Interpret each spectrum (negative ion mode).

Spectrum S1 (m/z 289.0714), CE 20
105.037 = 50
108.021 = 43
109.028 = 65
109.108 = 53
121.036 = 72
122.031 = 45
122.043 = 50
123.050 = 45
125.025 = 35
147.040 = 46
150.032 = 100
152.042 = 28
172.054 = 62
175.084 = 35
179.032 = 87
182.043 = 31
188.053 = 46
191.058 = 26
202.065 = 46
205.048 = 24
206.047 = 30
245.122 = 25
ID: Ion formula C15H13O6-; adduct and structure open. A better scan would help confirm this. Much of the strong signal is not assigned to this ion. It comes off at 0.3 min.

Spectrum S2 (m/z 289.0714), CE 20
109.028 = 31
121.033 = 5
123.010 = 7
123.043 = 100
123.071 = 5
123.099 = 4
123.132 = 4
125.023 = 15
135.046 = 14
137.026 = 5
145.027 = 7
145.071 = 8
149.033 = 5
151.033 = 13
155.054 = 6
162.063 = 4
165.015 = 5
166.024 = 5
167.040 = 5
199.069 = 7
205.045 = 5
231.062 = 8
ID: Ion C15H13O6-, likely [M-H]- of C15H14O6; structure open. Much of the strong signal is not assigned to this ion. It comes off at 0.4 min.

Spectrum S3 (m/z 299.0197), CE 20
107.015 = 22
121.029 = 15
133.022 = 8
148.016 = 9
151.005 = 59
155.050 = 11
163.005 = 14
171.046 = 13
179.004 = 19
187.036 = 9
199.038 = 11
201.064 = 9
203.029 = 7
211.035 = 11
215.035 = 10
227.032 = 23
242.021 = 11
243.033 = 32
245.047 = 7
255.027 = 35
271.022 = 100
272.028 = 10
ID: Tentative composition C15H7O7-. May be an in-source fragment. (p = 0.82). It comes off at 0.4 min.
Fragment ions: 227.032: C13H7O4- (C2O3 lost) | 215.035: C12H7O4- (C3O3 lost) | 199.038: C12H7O3- (C3O4 lost)

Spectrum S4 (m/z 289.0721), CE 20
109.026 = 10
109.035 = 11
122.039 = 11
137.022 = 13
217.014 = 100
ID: Ion C15H13O6-, likely [M-H]- of C15H14O6; structure open. Likely class: Flavonoids. A better scan would help confirm this. (p = 0.85). It comes off at 0.4 min.
Structure candidates for C15H14O6 [M-H]-, most likely first: epicatechin, Oc1cc(O)c2c(c1)OC(c1ccc(O)c(O)c1)C(O)C2 0.12 | Robinetinidol, Oc1ccc2c(c1)OC(c1cc(O)c(O)c(O)c1)C(O)C2 0.05 | 3`,4,4`,5,7-Pentahydroxyflavan, Oc1cc(O)c2c(c1)OC(c1ccc(O)c(O)c1)CC2O 0.03 | not listed 0.80

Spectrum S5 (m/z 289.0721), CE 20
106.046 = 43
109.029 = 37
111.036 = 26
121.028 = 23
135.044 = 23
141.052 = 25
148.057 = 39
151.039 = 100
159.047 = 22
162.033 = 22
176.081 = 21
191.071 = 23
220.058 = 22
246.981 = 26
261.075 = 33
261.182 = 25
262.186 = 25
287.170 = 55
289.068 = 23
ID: Tentative composition C15H13O6-. A better scan would help confirm this. Much of the strong signal is not assigned to this ion. It comes off at 0.4 min.

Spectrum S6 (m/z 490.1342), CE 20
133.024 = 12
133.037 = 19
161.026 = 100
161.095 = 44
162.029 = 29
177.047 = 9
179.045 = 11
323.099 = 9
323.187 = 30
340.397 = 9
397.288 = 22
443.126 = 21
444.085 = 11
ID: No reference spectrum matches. No confident formula. It comes off at 0.4 min.

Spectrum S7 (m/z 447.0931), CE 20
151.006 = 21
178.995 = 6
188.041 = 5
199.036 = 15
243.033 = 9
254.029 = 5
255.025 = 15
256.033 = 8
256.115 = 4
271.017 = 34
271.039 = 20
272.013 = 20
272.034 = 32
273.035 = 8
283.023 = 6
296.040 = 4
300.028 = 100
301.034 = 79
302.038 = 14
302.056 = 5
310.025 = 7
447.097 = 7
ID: [M-H]- of C21H20O11; a weak lead is quercitrin, CC1OC(Oc2c(-c3ccc(O)c(O)c3)oc3cc(O)cc(O)c3c2=O)C(O)C(O)C1O or something close to it. Likely class: Flavonoids. (p = 0.69). It comes off at 0.5 min.
Fragment ions: 447.097: C21H19O11- (precursor) | 301.034: C15H9O7- (C6H10O4 lost) | 243.033: C6H11O10-
Structure candidates for C21H20O11 [M-H]-, most likely first: CC1OC(O)C(O)C(O)C1Oc1c(-c2ccc(O)c(O)c2)oc2cc(O)cc(O)c2c1=O 0.04 | quercitrin, CC1OC(Oc2c(-c3ccc(O)c(O)c3)oc3cc(O)cc(O)c3c2=O)C(O)C(O)C1O 0.03 | quercetin 3-O-rhamnofuranoside, CC(O)C1OC(Oc2c(-c3ccc(O)c(O)c3)oc3cc(O)cc(O)c3c2=O)C(O)C1O 0.03 | not listed 0.90

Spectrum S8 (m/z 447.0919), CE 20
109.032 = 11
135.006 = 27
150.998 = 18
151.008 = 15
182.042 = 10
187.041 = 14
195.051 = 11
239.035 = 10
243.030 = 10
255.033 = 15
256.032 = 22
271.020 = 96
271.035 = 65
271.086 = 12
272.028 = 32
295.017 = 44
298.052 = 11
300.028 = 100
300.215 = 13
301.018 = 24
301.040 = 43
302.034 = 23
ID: [M-H]- of C21H20O11; a weak lead is quercitrin, CC1OC(Oc2c(-c3ccc(O)c(O)c3)oc3cc(O)cc(O)c3c2=O)C(O)C(O)C1O or something close to it. Much of the strong signal is not assigned to this ion. It comes off at 0.5 min.

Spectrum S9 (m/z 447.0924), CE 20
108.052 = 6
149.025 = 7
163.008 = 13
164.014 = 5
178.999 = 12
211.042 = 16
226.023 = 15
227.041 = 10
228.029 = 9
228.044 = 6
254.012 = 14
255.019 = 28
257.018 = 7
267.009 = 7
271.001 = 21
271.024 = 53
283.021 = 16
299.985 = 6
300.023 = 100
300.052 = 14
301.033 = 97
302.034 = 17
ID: Ion formula C21H19O11-; adduct and structure open. Much of the strong signal is not assigned to this ion. It comes off at 0.6 min.

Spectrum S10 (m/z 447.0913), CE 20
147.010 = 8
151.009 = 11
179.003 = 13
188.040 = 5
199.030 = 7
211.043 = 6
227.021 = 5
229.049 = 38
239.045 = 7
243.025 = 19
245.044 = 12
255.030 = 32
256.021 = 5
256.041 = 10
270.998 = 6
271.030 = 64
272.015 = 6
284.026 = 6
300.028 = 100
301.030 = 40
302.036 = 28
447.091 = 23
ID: [M-H]- of C21H20O11; probably quercitrin, CC1OC(Oc2c(-c3ccc(O)c(O)c3)oc3cc(O)cc(O)c3c2=O)C(O)C(O)C1O or a near isomer. Likely class: Flavonoids. (p = 0.86). It comes off at 0.6 min.
Fragment ions: 447.091: C21H19O11- (precursor) | 271.030: C7H11O11- (C14H8 lost) | 245.044: C13H9O5- | 229.049: C13H9O4- | 227.021: C9H7O7-
Structure candidates for C21H20O11 [M-H]-, most likely first: quercitrin, CC1OC(Oc2c(-c3ccc(O)c(O)c3)oc3cc(O)cc(O)c3c2=O)C(O)C(O)C1O 0.11 | CC1OC(O)C(O)C(O)C1Oc1c(-c2ccc(O)c(O)c2)oc2cc(O)cc(O)c2c1=O 0.08 | quercetin 3-O-rhamnofuranoside, CC(O)C1OC(Oc2c(-c3ccc(O)c(O)c3)oc3cc(O)cc(O)c3c2=O)C(O)C1O 0.05 | O=c1c(OCC2OCC(O)C(O)C2O)c(-c2ccc(O)c(O)c2)oc2cc(O)cc(O)c12 0.04 | not listed 0.72

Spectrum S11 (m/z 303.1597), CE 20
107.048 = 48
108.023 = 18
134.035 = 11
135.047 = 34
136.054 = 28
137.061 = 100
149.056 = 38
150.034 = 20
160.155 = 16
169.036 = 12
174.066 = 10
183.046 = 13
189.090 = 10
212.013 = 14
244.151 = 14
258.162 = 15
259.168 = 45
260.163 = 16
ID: Tentative composition C18H23O4-. (p = 0.74). It comes off at 0.6 min.
Fragment ions: 259.168: C17H23O2- (CO2 lost) | 189.090: C12H13O2- (C6H10O2 lost) | 137.061: C8H9O2- (C10H14O2 lost) | 107.048: C7H7O- (C11H16O3 lost)

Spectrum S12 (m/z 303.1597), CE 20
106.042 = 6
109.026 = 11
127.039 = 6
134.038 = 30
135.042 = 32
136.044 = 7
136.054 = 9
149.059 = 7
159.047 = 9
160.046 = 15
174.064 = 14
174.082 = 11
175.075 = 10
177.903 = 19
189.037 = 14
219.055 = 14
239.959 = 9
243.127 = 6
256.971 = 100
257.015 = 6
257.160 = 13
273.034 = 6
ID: Tentative composition C18H23O4-. A better scan would help confirm this. Much of the strong signal is not assigned to this ion. It comes off at 0.6 min.

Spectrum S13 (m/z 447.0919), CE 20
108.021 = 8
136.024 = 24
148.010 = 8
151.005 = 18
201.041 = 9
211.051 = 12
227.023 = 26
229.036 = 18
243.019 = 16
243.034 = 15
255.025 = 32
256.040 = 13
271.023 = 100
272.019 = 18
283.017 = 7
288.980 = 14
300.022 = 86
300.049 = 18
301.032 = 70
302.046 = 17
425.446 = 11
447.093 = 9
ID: [M-H]- of C21H20O11; a weak lead is quercitrin, CC1OC(Oc2c(-c3ccc(O)c(O)c3)oc3cc(O)cc(O)c3c2=O)C(O)C(O)C1O or something close to it. Likely class: Flavonoids. (p = 0.58). It comes off at 0.6 min.
Fragment ions: 447.093: C21H19O11- (precursor) | 301.032: C15H9O7- (C6H10O4 lost) | 288.980: C9H5O11- (C12H14 lost) | 243.034: C6H11O10- | 229.036: C9H9O7- | 201.041: C8H9O6-

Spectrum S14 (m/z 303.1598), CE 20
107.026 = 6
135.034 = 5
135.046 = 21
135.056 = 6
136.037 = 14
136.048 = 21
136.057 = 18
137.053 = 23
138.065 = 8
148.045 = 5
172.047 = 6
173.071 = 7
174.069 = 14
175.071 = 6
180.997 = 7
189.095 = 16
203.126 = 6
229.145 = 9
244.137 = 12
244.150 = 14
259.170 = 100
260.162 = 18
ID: Tentative composition C18H23O4-. (p = 0.57). It comes off at 0.6 min.
Fragment ions: 259.170: C17H23O2- (CO2 lost) | 135.046: C8H7O2- (C10H16O2 lost)

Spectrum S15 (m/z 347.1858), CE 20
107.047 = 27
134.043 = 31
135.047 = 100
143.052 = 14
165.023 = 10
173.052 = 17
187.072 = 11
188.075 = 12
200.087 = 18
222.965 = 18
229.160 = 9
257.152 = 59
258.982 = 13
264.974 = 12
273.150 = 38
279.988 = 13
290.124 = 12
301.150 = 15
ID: Tentative composition C20H27O5-. Much of the strong signal is not assigned to this ion. It comes off at 0.6 min.

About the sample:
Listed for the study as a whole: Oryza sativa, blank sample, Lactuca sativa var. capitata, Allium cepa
Instrument: Waters Xevo G2 Q-Tof
This injection: tissue: leaf, stem; organism: Lindera praecox
Study: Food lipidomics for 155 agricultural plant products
